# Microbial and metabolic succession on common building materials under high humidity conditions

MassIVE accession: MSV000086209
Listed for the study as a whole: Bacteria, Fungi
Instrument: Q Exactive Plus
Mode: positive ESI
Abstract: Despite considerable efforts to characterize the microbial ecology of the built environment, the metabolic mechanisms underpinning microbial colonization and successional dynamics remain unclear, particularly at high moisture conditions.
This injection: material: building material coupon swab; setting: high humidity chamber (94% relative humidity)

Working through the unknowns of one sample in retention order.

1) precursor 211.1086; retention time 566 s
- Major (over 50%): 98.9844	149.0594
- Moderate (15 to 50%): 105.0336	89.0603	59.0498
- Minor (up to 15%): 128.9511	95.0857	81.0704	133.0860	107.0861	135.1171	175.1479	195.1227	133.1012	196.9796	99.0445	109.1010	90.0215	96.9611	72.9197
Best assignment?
C8H20O4P+; most likely C8H19O4P as [M+H]+. No structure assigned.

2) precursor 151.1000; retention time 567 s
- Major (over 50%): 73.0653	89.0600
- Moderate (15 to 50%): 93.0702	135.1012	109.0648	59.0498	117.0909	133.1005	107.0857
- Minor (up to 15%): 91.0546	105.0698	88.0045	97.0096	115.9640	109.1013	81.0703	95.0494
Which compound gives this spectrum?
By mass alone: 109.0648 C7H9O+, 107.0857 C8H11+, 105.0698 C8H9+, 93.0702 C7H9+, 91.0546 C7H7+. No confident formula. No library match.

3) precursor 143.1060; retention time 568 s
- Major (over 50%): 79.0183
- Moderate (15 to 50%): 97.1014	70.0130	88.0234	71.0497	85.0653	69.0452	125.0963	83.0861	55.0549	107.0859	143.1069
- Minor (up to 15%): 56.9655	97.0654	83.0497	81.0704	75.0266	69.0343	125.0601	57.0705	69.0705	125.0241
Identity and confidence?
C8H15O2+; most likely C8H14O2 as [M+H]+. No structure assigned.

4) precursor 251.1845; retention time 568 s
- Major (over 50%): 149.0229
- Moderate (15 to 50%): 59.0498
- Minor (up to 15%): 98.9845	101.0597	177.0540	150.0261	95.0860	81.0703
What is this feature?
Ion formula probably C12H27O5+. The call may need more than this one scan. Much of the strong signal is not assigned to this ion.

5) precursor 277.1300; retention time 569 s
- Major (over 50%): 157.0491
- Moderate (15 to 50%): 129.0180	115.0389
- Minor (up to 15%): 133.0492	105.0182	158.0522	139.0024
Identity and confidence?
By mass alone: 115.0389 C5H7O3+, 105.0182 C3H5O4+. No confident formula. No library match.

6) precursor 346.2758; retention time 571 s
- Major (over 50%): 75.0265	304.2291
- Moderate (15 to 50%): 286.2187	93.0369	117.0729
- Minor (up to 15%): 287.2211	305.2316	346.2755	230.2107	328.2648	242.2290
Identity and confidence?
Neutral losses: C3H6 to 304.2291. Tentative formulas, best first: C19H40NO2S+ 0.25. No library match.

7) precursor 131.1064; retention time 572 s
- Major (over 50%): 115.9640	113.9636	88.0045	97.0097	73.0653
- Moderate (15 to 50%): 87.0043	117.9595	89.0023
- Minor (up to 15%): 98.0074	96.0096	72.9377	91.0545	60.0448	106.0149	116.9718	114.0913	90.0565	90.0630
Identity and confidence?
C7H15O2+; most likely C7H14O2 as [M+H]+. No structure assigned. Much of the strong signal is not assigned to this ion.

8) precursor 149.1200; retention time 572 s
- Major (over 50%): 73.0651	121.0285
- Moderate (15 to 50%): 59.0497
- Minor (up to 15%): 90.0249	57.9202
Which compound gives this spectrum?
No confident formula. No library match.

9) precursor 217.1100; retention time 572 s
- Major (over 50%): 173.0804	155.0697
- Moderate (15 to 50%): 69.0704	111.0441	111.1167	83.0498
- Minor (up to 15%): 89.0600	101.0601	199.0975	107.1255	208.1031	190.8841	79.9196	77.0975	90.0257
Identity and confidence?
By mass alone: 111.1167 C8H15+, 83.0498 C5H7O+, 69.0704 C5H9+. No confident formula. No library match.

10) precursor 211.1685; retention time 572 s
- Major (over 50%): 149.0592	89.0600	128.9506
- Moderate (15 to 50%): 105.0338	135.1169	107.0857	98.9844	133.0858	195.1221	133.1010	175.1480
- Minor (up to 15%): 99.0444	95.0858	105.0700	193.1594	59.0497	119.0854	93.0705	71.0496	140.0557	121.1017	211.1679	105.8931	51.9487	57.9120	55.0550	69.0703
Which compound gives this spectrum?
C13H23O2+; most likely C13H22O2 as [M+H]+. No structure assigned.

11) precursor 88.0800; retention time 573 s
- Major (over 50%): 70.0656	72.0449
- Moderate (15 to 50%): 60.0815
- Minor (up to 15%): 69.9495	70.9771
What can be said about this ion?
No confident formula. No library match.

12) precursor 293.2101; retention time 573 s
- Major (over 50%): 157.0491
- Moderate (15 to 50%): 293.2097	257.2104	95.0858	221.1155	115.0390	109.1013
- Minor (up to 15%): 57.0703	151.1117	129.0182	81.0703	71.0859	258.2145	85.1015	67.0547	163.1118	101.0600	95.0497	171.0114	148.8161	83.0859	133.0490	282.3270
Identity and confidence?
The ion is C18H29O3+. This scan alone may not settle the call.

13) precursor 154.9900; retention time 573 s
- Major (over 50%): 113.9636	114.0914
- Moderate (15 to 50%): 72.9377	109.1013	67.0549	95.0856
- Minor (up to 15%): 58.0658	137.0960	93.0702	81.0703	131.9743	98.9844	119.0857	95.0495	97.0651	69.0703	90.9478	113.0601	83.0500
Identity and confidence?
Likely iron adduct ion: FeC4H7N2O+.

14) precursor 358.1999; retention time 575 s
- Major (over 50%): 281.1530 [C19H21O2+ loss of C2H7NO2]	133.0645 [C9H9O+]	107.0493 [C7H7O+]
- Moderate (15 to 50%): 211.0745 [C14H11O2+]	187.1123 [C13H15O+]	117.0699 [C9H9+]	225.0907 [C15H13O2+]	147.0801 [C10H11O+]	95.0858 [C7H11+]	239.1059 [C16H15O2+]
- Minor (up to 15%): 75.0266	123.0439 [C7H7O2+]	282.1561	163.0759 [C10H11O2+]	81.0701 [C6H9+]	197.0594 [C13H9O2+]	178.8536	337.2025	312.7667	148.8099	139.1714	208.2422	109.1014 [C8H13+]	109.9684	114.1361	55.0546 [C4H7+]
Annotation?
Tentatively CC(=O)OC1CCCCc2ccc(O)c(c2)Oc2ccc(cc2)CC1 or a related isomer (C21H24O4, [M+NH4]+).
Structure candidates for C21H24O4 [M+NH4]+, most likely first: CC(=O)OC1CCCCc2ccc(O)c(c2)Oc2ccc(cc2)CC1 19%; CC(=O)Oc1ccc2cc1Oc1ccc(cc1)CCC(O)CCCC2 8%; CC(=O)OC1CCCCc2ccc(cc2)Oc2cc(ccc2O)CC1 (in silico) 5%; other 68%

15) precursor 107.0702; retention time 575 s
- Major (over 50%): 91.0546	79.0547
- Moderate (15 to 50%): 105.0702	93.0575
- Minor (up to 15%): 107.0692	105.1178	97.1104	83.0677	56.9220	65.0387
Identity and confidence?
The ion is C4H11O3+. This scan alone may not settle the call. Much of the strong signal is not assigned to this ion.

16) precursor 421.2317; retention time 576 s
- Major (over 50%): 146.9813 [C2H5NaO4P+]	421.2303 [C18H39NaO7P+ (precursor)]	321.1411	171.1373 [C10H19O2+]
- Moderate (15 to 50%): 221.0534
- Minor (up to 15%): 322.1462	147.1166 [C11H15+]	257.2082	103.0831	74.0970	93.0701 [C7H9+]	103.0605	75.0265	72.8888	72.9195
What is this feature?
[M+Na]+ of C18H39O7P; probably Tri(butoxyethyl)phosphate, CCCCOCCOP(=O)(OCCOCCCC)OCCOCCCC or a near isomer. This scan alone may not settle the call.
Structure candidates for C18H39O7P [M+Na]+, most likely first: Tri(butoxyethyl)phosphate, CCCCOCCOP(=O)(OCCOCCCC)OCCOCCCC 51%; other 49%

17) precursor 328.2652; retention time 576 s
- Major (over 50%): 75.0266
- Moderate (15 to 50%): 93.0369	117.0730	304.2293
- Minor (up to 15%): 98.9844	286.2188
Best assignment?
Neutral losses: C3H6 to 286.2188. Tentative formulas, best first: C19H38NOS+ 0.43. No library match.

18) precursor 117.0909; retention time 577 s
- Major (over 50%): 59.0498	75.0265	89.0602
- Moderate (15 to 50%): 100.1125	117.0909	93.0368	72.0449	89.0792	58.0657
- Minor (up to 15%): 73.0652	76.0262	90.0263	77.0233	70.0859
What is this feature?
Ion formula probably C6H13O2+. May be an in-source fragment. Much of the strong signal is not assigned to this ion.

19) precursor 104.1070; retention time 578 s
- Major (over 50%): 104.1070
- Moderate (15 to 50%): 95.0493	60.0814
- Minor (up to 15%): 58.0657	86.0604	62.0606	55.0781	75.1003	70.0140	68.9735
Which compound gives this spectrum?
Ion formula probably C5H14NO+.
